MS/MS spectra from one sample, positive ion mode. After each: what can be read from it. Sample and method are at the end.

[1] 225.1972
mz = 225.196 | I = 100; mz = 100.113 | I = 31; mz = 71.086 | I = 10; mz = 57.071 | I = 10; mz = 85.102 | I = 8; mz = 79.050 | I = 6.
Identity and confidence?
Fragments with one fitting formula: 100.113 C6H14N+, 85.102 C6H13+, 71.086 C5H11+, 57.071 C4H9+. tR 34.5 min.

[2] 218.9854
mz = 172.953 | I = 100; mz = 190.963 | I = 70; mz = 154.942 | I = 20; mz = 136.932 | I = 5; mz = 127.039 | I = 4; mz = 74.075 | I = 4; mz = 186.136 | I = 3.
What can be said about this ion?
Likely inorganic or metal-containing ion. Estimated probability 0.80. tR 34.5 min.

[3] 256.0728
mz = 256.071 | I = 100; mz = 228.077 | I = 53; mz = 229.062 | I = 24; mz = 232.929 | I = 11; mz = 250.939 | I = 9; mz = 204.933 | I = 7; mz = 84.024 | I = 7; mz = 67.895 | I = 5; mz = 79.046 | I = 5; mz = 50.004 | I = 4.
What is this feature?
Unknown. tR 34.5 min.

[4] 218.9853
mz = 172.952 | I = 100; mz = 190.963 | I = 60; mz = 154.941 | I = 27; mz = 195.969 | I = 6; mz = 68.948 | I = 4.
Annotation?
Likely inorganic or metal-containing ion. Estimated probability 0.80. tR 34.5 min.

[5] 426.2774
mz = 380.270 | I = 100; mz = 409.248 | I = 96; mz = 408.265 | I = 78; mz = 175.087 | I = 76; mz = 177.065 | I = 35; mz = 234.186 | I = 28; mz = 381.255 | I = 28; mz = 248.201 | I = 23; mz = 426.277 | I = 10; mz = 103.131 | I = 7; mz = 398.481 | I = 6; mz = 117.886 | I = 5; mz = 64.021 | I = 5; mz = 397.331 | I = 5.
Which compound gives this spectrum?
No confident match or formula. tR 34.5 min.

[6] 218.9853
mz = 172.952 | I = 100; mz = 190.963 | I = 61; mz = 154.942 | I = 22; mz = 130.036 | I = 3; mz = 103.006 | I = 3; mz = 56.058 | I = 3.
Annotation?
Likely inorganic or metal-containing ion. Estimated probability 0.80. tR 34.6 min.

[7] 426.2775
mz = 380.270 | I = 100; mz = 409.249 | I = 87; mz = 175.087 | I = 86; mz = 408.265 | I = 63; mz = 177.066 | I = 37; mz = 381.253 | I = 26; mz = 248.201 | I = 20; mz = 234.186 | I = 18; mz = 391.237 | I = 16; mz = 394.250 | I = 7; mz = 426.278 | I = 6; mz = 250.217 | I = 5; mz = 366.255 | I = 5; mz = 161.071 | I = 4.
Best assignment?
No confident match or formula. tR 34.6 min.

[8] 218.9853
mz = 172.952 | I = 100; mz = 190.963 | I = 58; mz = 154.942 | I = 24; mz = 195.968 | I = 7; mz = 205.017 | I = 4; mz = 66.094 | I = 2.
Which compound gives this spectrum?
Likely inorganic or metal-containing ion. Estimated probability 0.80. tR 34.6 min.

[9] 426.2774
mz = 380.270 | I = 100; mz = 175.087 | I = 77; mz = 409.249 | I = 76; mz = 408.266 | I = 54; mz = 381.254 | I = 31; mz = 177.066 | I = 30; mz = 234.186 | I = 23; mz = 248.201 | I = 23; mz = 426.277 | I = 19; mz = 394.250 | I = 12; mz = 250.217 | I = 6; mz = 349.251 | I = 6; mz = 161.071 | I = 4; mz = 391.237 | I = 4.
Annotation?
No annotation. tR 34.6 min.

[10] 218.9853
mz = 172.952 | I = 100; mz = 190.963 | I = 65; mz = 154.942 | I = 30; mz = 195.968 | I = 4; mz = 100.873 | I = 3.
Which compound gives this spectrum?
Likely inorganic or metal-containing ion. Estimated probability 0.80. tR 34.6 min.

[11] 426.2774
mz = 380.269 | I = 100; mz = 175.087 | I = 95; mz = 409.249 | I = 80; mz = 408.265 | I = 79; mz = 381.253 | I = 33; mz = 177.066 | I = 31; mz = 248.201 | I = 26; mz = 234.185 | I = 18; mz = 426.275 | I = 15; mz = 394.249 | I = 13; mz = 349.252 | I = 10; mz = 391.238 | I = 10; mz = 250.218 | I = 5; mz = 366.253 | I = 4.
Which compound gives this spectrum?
Unassigned. tR 34.6 min.

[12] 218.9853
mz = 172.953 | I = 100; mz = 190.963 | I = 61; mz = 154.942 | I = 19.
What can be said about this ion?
Likely inorganic or metal-containing ion. Estimated probability 0.80. tR 34.6 min.

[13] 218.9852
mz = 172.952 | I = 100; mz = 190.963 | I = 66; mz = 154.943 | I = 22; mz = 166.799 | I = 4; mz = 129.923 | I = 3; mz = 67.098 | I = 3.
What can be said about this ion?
Likely inorganic or metal-containing ion. Estimated probability 0.80. tR 34.7 min.

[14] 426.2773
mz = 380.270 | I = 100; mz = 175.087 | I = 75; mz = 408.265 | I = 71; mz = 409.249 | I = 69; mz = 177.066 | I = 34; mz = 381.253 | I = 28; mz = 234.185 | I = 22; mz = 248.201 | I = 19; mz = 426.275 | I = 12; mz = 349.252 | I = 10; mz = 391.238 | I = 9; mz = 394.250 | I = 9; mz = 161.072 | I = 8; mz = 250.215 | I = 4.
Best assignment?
Unknown. tR 34.7 min.

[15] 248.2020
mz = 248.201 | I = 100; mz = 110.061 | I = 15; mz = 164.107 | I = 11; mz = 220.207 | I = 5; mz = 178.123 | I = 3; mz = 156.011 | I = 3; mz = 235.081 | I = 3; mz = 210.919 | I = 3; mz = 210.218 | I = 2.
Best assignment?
Unknown. tR 34.7 min.

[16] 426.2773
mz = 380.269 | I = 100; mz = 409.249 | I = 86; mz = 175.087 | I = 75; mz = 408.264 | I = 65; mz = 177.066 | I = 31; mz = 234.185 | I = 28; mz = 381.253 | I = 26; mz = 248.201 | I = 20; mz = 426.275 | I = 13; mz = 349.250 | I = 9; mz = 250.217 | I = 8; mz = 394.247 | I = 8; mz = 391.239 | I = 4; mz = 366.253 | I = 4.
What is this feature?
No annotation. tR 34.7 min.

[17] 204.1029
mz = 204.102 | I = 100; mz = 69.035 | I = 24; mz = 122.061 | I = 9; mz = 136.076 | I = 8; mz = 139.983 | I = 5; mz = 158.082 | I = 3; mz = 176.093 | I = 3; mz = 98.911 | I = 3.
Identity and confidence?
Not annotated. tR 34.7 min.

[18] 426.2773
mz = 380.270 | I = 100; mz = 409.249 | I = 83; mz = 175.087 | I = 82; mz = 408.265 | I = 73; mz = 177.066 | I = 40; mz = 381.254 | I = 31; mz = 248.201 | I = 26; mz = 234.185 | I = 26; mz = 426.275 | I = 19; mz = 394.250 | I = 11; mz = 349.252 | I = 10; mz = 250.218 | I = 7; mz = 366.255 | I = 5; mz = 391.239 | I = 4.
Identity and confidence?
No confident match or formula. tR 34.7 min.

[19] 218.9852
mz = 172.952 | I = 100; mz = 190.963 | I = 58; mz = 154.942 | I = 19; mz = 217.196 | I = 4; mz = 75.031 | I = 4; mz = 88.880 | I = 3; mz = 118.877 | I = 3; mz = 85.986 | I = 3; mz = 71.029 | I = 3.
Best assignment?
Likely inorganic or metal-containing ion. Estimated probability 0.80. tR 34.7 min.

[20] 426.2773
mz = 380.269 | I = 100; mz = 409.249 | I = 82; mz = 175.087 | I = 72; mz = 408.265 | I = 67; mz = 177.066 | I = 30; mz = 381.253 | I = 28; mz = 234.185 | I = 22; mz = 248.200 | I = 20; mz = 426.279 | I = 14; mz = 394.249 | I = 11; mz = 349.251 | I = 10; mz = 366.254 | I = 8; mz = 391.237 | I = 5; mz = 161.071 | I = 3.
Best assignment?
No annotation. tR 34.7 min.

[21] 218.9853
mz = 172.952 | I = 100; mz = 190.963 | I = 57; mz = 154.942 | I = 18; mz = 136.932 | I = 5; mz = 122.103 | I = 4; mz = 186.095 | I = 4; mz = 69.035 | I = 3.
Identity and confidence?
Likely inorganic or metal-containing ion. Estimated probability 0.80. tR 34.8 min.

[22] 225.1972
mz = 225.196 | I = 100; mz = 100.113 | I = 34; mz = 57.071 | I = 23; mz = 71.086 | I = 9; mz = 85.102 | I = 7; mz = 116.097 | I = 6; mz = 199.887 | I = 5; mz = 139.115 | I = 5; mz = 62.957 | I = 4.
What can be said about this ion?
Fragments with one fitting formula: 100.113 C6H14N+, 85.102 C6H13+, 71.086 C5H11+, 57.071 C4H9+. tR 34.8 min.

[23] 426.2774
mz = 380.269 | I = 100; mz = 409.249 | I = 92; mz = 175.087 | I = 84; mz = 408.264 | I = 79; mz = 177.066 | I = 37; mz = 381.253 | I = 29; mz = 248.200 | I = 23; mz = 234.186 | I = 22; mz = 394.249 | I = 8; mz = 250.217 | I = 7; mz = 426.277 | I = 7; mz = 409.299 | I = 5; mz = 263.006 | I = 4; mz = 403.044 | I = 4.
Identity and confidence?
Unknown. tR 34.8 min.

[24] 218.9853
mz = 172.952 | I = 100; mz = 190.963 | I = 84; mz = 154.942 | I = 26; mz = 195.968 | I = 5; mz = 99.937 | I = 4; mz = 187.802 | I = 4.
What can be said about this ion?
Likely inorganic or metal-containing ion. Estimated probability 0.80. tR 34.8 min.

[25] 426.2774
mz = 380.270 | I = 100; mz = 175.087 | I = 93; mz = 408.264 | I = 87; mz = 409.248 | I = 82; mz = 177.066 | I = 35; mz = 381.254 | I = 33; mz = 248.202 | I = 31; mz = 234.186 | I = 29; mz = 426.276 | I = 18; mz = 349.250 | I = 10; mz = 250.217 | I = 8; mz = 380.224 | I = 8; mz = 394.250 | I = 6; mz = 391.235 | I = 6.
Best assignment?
No confident match or formula. tR 34.8 min.

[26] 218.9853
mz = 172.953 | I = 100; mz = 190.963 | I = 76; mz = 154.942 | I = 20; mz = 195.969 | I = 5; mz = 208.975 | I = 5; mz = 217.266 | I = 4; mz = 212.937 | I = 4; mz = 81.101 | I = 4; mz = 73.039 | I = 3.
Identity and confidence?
Likely inorganic or metal-containing ion. Estimated probability 0.80. tR 34.8 min.

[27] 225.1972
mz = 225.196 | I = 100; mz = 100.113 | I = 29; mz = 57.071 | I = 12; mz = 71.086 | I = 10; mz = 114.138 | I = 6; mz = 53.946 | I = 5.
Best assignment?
Fragments with one fitting formula: 100.113 C6H14N+, 71.086 C5H11+, 57.071 C4H9+. tR 34.8 min.

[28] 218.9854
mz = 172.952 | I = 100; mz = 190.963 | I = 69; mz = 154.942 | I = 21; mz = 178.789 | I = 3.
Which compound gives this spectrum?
Likely inorganic or metal-containing ion. Estimated probability 0.80. tR 34.8 min.

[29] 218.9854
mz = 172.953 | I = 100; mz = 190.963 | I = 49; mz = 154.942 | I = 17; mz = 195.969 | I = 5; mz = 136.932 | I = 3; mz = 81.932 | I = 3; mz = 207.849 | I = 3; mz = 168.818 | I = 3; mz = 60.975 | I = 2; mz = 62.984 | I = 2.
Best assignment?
Likely inorganic or metal-containing ion. Estimated probability 0.80. tR 34.9 min.

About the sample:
Sample origin: Streptomyces coelicolor
MS platform: Diones UltiMate 3000
Preparation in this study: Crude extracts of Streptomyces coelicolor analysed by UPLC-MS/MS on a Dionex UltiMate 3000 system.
Title: Streptomyces data August 2019
